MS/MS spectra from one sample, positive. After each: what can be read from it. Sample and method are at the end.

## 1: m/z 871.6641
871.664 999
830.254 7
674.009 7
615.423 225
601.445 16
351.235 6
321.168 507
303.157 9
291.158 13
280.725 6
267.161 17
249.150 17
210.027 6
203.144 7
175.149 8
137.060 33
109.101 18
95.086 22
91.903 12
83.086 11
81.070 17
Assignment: Ion C51H92NaO9+, likely [M+Na]+ of C51H92O9; structure open. Confidence 0.90. Elutes at 11.3 min.
Peak formulas, by exact mass: 871.664 C51H92NaO9+ (precursor) | 615.423 C35H60NaO7+ | 321.168 C16H26NaO5+ | 137.060 C8H9O2+ | 95.086 C7H11+

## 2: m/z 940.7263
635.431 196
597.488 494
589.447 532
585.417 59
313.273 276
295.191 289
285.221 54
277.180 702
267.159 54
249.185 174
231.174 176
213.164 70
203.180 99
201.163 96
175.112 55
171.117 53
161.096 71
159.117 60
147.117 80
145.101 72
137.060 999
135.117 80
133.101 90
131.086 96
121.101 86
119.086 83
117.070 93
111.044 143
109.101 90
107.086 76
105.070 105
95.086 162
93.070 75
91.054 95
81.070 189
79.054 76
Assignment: Fragments with one fitting formula: 171.117 C13H15+, 159.117 C12H15+, 147.117 C11H15+, 145.101 C11H13+, 135.117 C10H15+, 133.101 C10H13+, 131.086 C10H11+, 119.086 C9H11+, 117.070 C9H9+, 111.044 C6H7O2+, 109.101 C8H13+, 107.086 C8H11+, 105.070 C8H9+, 95.086 C7H11+, 93.070 C7H9+, 91.054 C7H7+, 81.070 C6H9+, 79.054 C6H7+. Elutes at 11.3 min.

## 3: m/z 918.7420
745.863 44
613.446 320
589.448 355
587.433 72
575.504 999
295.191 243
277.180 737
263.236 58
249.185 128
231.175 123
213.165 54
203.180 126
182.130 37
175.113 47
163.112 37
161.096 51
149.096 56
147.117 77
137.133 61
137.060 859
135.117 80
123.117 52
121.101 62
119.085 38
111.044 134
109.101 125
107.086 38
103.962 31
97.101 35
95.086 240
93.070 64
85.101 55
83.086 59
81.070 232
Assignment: Fragments with one fitting formula: 149.096 C10H13O+, 147.117 C11H15+, 137.133 C10H17+, 135.117 C10H15+, 123.117 C9H15+, 111.044 C6H7O2+, 109.101 C8H13+, 95.086 C7H11+, 93.070 C7H9+, 85.101 C6H13+, 83.086 C6H11+, 81.070 C6H9+. Elutes at 11.3 min.

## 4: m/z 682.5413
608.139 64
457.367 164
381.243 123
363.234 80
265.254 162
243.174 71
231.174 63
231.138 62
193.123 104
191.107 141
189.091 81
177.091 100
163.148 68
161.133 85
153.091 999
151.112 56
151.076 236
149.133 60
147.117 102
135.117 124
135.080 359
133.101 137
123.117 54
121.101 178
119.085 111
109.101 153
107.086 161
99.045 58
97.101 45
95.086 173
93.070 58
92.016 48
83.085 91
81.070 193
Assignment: Tentative formulas, best first: C43H72NO5+ (100% of fragment height). The first would be C43H68O5 as [M+NH4]+. If C43H72NO5+: fragment formulas: 457.367 C30H49O3+, 381.243 C25H33O3+, 265.254 C18H33O+, 243.174 C17H23O+, 231.174 C16H23O+, 231.138 C15H19O2+, 193.123 C12H17O2+, 191.107 C12H15O2+, 189.091 C12H13O2+, 177.091 C11H13O2+, 163.148 C12H19+, 161.133 C12H17+, 153.091 C9H13O2+, 151.112 C10H15O+, 151.076 C9H11O2+, 149.133 C11H17+, 147.117 C11H15+, 135.117 C10H15+, 135.080 C9H11O+, 133.101 C10H13+, 123.117 C9H15+, 119.085 C9H11+, 109.101 C8H13+, 107.086 C8H11+, 99.045 C5H7O2+, 97.101 C7H13+, 95.086 C7H11+, 93.070 C7H9+, 83.085 C6H11+, 81.070 C6H9+. Elutes at 11.3 min.

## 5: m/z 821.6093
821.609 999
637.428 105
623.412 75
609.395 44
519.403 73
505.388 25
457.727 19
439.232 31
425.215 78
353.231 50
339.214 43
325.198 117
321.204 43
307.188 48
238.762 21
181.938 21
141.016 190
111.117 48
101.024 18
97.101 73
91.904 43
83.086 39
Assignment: Fragments with one fitting formula: 111.117 C8H15+, 101.024 C4H5O3+, 97.101 C7H13+, 83.086 C6H11+. Elutes at 11.3 min.

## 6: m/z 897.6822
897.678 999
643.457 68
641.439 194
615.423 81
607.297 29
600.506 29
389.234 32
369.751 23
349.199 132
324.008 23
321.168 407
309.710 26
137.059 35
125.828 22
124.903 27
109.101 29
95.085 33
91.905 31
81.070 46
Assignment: Tentative composition C53H94NaO9+. Another ion of the same compound would help confirm this. Confidence 0.52. Elutes at 11.3 min.
Peak formulas, by exact mass: 897.678 C53H94NaO9+ (precursor) | 641.439 C37H62NaO7+ | 615.423 C35H60NaO7+ | 389.234 C23H33O5+ | 349.199 C18H30NaO5+ | 321.168 C16H26NaO5+ | 137.059 C8H9O2+ | 109.101 C8H13+ | 95.085 C7H11+ | 81.070 C6H9+

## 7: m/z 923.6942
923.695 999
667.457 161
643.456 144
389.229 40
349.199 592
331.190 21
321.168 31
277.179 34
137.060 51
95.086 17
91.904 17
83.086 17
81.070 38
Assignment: Tentative composition C55H96NaO9+. Elutes at 11.3 min.
Peak formulas, by exact mass: 923.695 C55H96NaO9+ (precursor) | 667.457 C39H64NaO7+ | 389.229 C21H34NaO5+ | 349.199 C18H30NaO5+ | 321.168 C16H26NaO5+ | 277.179 C17H25O3+ | 137.060 C8H9O2+ | 81.070 C6H9+

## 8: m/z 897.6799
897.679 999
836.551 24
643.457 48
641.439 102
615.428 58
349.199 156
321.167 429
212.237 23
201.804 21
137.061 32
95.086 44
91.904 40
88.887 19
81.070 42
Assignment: Fragments with one fitting formula: 95.086 C7H11+, 81.070 C6H9+. Elutes at 11.3 min.

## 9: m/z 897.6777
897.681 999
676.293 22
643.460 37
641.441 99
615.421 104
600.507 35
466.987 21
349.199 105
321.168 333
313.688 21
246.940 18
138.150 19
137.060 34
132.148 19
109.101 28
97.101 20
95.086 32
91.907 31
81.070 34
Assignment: Tentative composition C62H89O4+. Another ion of the same compound would help confirm this. Elutes at 11.3 min.

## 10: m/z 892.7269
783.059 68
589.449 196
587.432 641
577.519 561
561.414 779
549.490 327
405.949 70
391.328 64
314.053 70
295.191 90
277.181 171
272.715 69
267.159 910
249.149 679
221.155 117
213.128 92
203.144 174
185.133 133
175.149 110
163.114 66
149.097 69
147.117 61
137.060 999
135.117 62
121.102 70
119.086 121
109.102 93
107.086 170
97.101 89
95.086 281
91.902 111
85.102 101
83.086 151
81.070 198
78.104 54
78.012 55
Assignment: Ion C53H98NO9+, likely [M+NH4]+ of C53H94O9; structure open. This scan alone may not settle the call. Confidence 0.74. Elutes at 11.3 min.
Peak formulas, by exact mass: 589.449 C36H61O6+ | 577.519 C37H69O4+ | 561.414 C34H57O6+ | 295.191 C17H27O4+ | 267.159 C15H23O4+ | 249.149 C15H21O3+ | 221.155 C14H21O2+ | 213.128 C15H17O+ | 203.144 C14H19O+ | 185.133 C14H17+ | 175.149 C13H19+ | 149.097 C10H13O+ | 147.117 C11H15+ | 137.060 C8H9O2+ | 135.117 C10H15+ | 119.086 C9H11+ | 109.102 C8H13+ | 107.086 C8H11+ | 97.101 C7H13+ | 95.086 C7H11+ | 85.102 C6H13+ | 83.086 C6H11+ | 81.070 C6H9+

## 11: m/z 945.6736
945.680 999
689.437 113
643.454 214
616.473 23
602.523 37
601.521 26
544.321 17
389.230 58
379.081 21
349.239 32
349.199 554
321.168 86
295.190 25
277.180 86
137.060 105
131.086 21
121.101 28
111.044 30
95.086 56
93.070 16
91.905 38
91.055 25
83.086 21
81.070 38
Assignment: Fragments with one fitting formula: 111.044 C6H7O2+, 95.086 C7H11+, 81.070 C6H9+. Elutes at 11.3 min.

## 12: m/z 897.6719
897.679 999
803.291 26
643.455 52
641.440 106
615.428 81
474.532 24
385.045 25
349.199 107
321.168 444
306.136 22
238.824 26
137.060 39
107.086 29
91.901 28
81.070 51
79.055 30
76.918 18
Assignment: Fragments with one fitting formula: 107.086 C8H11+, 81.070 C6H9+, 79.055 C6H7+. Elutes at 11.4 min.

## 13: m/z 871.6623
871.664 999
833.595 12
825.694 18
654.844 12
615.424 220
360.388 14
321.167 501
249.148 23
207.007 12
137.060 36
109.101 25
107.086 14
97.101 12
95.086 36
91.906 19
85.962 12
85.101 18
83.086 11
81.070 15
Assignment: Ion C51H92NaO9+, likely [M+Na]+ of C51H92O9; structure open. Confidence 0.90. Elutes at 11.4 min.
Peak formulas, by exact mass: 871.664 C51H92NaO9+ (precursor) | 615.424 C35H60NaO7+ | 321.167 C16H26NaO5+ | 249.148 C15H21O3+ | 137.060 C8H9O2+ | 109.101 C8H13+ | 95.086 C7H11+

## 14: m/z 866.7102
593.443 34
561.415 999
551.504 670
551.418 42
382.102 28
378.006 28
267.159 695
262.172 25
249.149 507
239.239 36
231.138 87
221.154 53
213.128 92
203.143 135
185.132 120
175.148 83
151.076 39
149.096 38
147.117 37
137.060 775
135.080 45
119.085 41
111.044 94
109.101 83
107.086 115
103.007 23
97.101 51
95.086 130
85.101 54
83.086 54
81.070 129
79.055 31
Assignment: Ion C51H96NO9+, likely [M+NH4]+ of C51H92O9; structure open. Another ion of the same compound would help confirm this. Confidence 0.84. Elutes at 11.4 min.
Peak formulas, by exact mass: 551.504 C35H67O4+ | 267.159 C15H23O4+ | 249.149 C15H21O3+ | 231.138 C15H19O2+ | 221.154 C14H21O2+ | 213.128 C15H17O+ | 203.143 C14H19O+ | 185.132 C14H17+ | 175.148 C13H19+ | 137.060 C8H9O2+ | 135.080 C9H11O+ | 119.085 C9H11+ | 111.044 C6H7O2+ | 109.101 C8H13+ | 107.086 C8H11+ | 97.101 C7H13+ | 95.086 C7H11+ | 85.101 C6H13+ | 83.086 C6H11+ | 81.070 C6H9+

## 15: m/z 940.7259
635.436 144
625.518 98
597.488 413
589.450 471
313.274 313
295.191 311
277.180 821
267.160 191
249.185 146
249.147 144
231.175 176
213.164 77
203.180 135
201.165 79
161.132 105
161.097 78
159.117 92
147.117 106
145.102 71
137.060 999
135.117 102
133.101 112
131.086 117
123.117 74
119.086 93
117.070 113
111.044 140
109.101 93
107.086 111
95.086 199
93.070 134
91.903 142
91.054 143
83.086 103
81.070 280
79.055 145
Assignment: Fragments with one fitting formula: 161.132 C12H17+, 159.117 C12H15+, 147.117 C11H15+, 135.117 C10H15+, 133.101 C10H13+, 131.086 C10H11+, 123.117 C9H15+, 119.086 C9H11+, 117.070 C9H9+, 111.044 C6H7O2+, 109.101 C8H13+, 107.086 C8H11+, 95.086 C7H11+, 93.070 C7H9+, 91.054 C7H7+, 83.086 C6H11+, 81.070 C6H9+, 79.055 C6H7+. Elutes at 11.4 min.

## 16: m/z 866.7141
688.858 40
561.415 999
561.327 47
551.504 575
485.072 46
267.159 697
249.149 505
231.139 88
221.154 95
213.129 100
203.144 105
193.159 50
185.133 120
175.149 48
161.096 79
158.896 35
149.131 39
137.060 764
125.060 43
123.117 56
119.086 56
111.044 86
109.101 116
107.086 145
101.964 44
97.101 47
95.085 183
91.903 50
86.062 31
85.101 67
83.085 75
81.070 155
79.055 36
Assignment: Fragments with one fitting formula: 123.117 C9H15+, 119.086 C9H11+, 111.044 C6H7O2+, 109.101 C8H13+, 107.086 C8H11+, 95.085 C7H11+, 85.101 C6H13+, 83.085 C6H11+, 81.070 C6H9+. Elutes at 11.4 min.

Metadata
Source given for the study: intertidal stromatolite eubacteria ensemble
Acquired on: Q Exactive
Study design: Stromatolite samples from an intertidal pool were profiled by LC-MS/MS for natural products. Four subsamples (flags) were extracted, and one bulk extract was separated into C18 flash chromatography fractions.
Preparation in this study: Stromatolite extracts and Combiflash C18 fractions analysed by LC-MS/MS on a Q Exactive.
This injection: setting: intertidal pool
Title: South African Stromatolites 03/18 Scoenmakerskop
